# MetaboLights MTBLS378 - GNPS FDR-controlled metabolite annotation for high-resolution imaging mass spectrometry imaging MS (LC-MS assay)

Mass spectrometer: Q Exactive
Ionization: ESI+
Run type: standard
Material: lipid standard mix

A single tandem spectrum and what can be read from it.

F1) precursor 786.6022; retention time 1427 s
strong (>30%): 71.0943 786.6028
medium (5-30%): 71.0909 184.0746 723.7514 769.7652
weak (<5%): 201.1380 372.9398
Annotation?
Ion formula probably C44H85NO8P+. A better scan would help confirm this.
